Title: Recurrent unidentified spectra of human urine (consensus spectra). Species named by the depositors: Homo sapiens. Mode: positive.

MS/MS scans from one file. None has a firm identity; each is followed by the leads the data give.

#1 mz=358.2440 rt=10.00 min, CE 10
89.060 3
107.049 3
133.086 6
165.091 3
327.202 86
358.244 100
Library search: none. No confident formula. Precursor loses CH5N to 327.202. Fragments with one fitting formula: 133.086 C6H13O3+.

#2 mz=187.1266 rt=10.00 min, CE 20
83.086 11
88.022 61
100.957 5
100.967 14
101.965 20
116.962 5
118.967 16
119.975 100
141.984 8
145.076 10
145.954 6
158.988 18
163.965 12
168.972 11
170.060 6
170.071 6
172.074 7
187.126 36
Ion formula probably C9H19N2S+. This spectrum alone may not be enough to confirm it.

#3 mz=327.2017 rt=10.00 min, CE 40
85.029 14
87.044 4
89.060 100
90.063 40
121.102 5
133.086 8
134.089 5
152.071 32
Likely heptaethylene glycol, OCCOCCOCCOCCOCCOCCOCCO (C14H30O8, [M+H]+). Class: Organooxygen compounds.
Ranked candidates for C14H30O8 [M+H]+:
  heptaethylene glycol, OCCOCCOCCOCCOCCOCCOCCO, p=0.75
  not listed, p=0.25
Annotated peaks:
  133.086 C6H13O3+ from *CCOCCOCCO
  121.102 C9H13+
  89.060 C4H9O2+ from *CCOCCO
  87.044 C4H7O2+
  85.029 C4H5O2+

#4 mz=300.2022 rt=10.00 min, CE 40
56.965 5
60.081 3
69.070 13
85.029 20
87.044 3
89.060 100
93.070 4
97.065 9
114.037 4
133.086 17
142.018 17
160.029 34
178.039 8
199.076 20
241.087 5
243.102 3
Tentatively Hexaethylene glycol, OCCOCCOCCOCCOCCOCCO (C12H26O7, [M+NH4]+). A better scan would help confirm this.
Ranked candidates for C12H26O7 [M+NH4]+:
  Hexaethylene glycol, OCCOCCOCCOCCOCCOCCO, p=0.55
  not listed, p=0.45
Annotated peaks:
  133.086 C6H13O3+ (C6H17NO4 lost)
  97.065 C6H9O+
  89.060 C4H9O2+
  85.029 C4H5O2+
  69.070 C5H9+

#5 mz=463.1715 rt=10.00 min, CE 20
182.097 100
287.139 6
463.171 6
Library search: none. Ranked ion formulas (unconfirmed): C22H27N2O9+ 0.83. Top candidate: [M+H]+ of C22H26N2O9. Assuming C22H27N2O9+: assigned ions: 287.139 C16H19N2O3+, 182.097 C13H12N+.

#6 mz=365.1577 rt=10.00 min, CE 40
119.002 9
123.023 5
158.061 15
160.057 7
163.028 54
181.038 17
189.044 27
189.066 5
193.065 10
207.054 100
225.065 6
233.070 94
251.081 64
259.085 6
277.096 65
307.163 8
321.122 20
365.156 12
The ion is C14H30KO8+. Another ion of the same compound would help confirm this. Much of the strong signal is not assigned to this ion.

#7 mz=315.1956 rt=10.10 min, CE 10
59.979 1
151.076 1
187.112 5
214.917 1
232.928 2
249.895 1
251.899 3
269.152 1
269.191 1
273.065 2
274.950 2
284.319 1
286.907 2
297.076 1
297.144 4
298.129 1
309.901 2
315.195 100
C20H27O3+; most likely C20H26O3 as [M+H]+. No structure assigned.

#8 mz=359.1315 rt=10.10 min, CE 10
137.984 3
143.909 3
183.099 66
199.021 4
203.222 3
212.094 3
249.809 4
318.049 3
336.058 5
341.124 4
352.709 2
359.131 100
C14H24NaO9+; most likely C14H24O9 as [M+Na]+. No structure assigned. A better scan would help confirm this.
Annotated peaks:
  359.131 C14H24NaO9+ precursor
  199.021 C6H8NaO6+ (C8H16O3 lost)
  183.099 C8H16NaO3+ (C6H8O6 lost)

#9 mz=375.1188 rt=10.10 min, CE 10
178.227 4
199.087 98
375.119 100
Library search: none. Ranked ion formulas (unconfirmed): C18H19N2O7+ 0.46. Precursor loses C6H8O6 to 199.087.

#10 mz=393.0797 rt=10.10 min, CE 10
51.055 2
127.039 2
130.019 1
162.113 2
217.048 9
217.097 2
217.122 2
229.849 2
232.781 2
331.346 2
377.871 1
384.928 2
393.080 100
Ion formula probably C16H18NaO10+.

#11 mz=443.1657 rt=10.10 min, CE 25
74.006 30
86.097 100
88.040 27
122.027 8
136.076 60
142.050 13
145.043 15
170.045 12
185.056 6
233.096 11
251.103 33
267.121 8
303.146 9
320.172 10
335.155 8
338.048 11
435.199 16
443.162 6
Ion formula probably C19H27N2O10+. Another ion of the same compound would help confirm this.
Annotated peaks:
  443.162 C19H27N2O10+ precursor
  251.103 C12H15N2O4+ (C7H12O6 lost)
  233.096 C17H13O+
  185.056 C7H9N2O4+
  170.045 C7H8NO4+
  142.050 C6H8NO3+
  136.076 C8H10NO+
  88.040 C3H6NO2+
  86.097 C5H12N+

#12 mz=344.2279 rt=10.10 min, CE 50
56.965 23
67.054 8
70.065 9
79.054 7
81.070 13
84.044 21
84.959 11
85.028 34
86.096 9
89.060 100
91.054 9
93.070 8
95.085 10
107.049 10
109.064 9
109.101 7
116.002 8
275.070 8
Ion formula probably C14H34NO8+.
Annotated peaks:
  109.101 C8H13+
  109.064 C7H9O+
  107.049 C7H7O+
  95.085 C7H11+
  93.070 C7H9+
  91.054 C7H7+
  89.060 C4H9O2+
  85.028 C4H5O2+
  81.070 C6H9+
  79.054 C6H7+
  67.054 C5H7+

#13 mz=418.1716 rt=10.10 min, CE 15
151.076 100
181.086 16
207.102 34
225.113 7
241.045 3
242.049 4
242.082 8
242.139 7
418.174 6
Ion formula probably C18H28NO10+.
Annotated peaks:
  418.174 C18H28NO10+ precursor
  242.139 C12H20NO4+ (C6H8O6 lost)
  225.113 C12H17O4+ (C6H11NO6 lost)
  207.102 C12H15O3+
  181.086 C10H13O3+
  151.076 C9H11O2+

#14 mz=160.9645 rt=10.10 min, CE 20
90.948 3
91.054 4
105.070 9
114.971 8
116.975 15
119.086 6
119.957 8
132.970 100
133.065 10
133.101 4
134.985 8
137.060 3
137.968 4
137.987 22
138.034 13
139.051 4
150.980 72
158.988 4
Reads as inorganic or metal-containing ion.

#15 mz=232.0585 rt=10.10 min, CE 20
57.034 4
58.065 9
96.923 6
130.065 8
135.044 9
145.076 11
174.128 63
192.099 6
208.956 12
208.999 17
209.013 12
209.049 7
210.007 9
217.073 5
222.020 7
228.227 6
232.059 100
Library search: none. No confident formula. Fragments with one fitting formula: 130.065 C9H8N+, 58.065 C3H8N+.

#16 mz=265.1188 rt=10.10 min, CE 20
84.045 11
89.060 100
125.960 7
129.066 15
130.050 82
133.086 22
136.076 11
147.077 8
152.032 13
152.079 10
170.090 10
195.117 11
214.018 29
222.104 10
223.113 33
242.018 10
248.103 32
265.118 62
Ion formula probably C13H17N2O4+. This spectrum alone may not be enough to confirm it.
Ranked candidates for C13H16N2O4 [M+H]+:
  Phenylacetylglutamine, NC(=O)CCC(NC(=O)Cc1ccccc1)C(=O)O, p=0.49
  not listed, p=0.51
Annotated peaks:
  265.118 C13H17N2O4+ precursor
  147.077 C5H11N2O3+ (C8H6O lost)
  136.076 C8H10NO+ (C5H7NO3 lost)
  133.086 C6H13O3+ (C7H4N2O lost)
  130.050 C5H8NO3+ (C8H9NO lost)
  129.066 C5H9N2O2+ (C8H8O2 lost)
  89.060 C4H9O2+ (C9H8N2O2 lost)
  84.045 C4H6NO+ (C9H11NO3 lost)

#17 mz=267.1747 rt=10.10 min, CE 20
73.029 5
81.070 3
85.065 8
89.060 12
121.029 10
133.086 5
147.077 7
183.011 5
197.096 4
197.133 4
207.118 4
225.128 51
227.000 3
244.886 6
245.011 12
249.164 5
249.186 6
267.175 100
Ion formula probably C19H23O+.
Annotated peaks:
  267.175 C19H23O+ precursor
  249.164 C19H21+ (H2O lost)
  225.128 C16H17O+ (C3H6 lost)
  207.118 C16H15+ (C3H8O lost)
  197.133 C15H17+ (C4H6O lost)
  197.096 C14H13O+ (C5H10 lost)
  85.065 C5H9O+ (C14H14 lost)
  81.070 C6H9+ (C13H14O lost)

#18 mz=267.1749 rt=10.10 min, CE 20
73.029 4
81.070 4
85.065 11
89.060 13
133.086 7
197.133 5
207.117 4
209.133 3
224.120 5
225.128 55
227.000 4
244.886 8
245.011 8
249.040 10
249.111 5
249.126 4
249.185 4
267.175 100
Ion formula probably C19H23O+.
Annotated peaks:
  267.175 C19H23O+ precursor
  225.128 C16H17O+ (C3H6 lost)
  209.133 C16H17+ (C3H6O lost)
  207.117 C16H15+ (C3H8O lost)
  197.133 C15H17+ (C4H6O lost)
  85.065 C5H9O+ (C14H14 lost)
  81.070 C6H9+ (C13H14O lost)

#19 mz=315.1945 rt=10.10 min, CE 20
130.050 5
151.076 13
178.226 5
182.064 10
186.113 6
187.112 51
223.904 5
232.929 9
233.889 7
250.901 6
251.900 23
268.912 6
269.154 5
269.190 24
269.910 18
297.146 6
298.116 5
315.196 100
Tentatively CC(C)c1ccc2c(c1)C(=O)CC1C(C)(C(=O)O)CCCC21C or a related isomer (C20H26O3, [M+H]+).

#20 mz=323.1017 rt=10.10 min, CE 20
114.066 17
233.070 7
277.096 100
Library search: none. Ranked ion formulas (unconfirmed): C13H16ClN6O2+ 0.08. Precursor loses CH2O2 to 277.096. Fragments with one fitting formula: 114.066 C4H8N3O+.

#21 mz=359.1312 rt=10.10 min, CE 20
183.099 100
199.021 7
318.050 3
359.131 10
C14H24NaO9+; most likely C14H24O9 as [M+Na]+. No structure assigned. A better scan would help confirm this.
Annotated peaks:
  359.131 C14H24NaO9+ precursor
  199.021 C6H8NaO6+ (C8H16O3 lost)
  183.099 C8H16NaO3+ (C6H8O6 lost)

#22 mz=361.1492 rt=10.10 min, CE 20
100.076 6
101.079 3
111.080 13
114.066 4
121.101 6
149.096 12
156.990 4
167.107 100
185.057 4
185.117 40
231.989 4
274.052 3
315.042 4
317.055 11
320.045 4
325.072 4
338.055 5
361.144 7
C16H25O9+; most likely C16H24O9 as [M+H]+. No structure assigned.
Annotated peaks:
  185.117 C10H17O3+ (C6H8O6 lost)
  167.107 C10H15O2+ (C6H10O7 lost)
  149.096 C10H13O+
  121.101 C9H13+
  111.080 C7H11O+

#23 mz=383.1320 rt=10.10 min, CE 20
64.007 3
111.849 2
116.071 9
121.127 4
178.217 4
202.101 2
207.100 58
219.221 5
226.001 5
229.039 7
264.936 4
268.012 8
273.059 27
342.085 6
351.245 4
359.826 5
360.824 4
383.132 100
Ion formula probably C16H24NaO9+.
Annotated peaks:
  383.132 C16H24NaO9+ precursor
  273.059 C9H14NaO8+ (C7H10O lost)
  207.100 C10H16NaO3+ (C6H8O6 lost)

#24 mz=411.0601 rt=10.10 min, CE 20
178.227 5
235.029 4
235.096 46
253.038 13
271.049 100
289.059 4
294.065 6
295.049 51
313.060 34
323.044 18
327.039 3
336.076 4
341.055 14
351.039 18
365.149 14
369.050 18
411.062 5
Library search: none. Ranked ion formulas (unconfirmed): C14H19O12S+ 0.50. Precursor loses C2H2O to 369.050, C2H4O2 to 351.039.

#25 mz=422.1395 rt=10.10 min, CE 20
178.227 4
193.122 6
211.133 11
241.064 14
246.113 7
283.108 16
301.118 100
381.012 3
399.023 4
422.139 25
C19H24N3O6S+; most likely C19H23N3O6S as [M+H]+. No structure assigned. A better scan would help confirm this.
Annotated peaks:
  422.139 C19H24N3O6S+ precursor
  301.118 C16H17N2O4+ (C3H7NO2S lost)
  283.108 C16H15N2O3+ (C3H9NO3S lost)
  246.113 C14H16NO3+ (C5H8N2O3S lost)
  211.133 C12H19O3+
  193.122 C12H17O2+
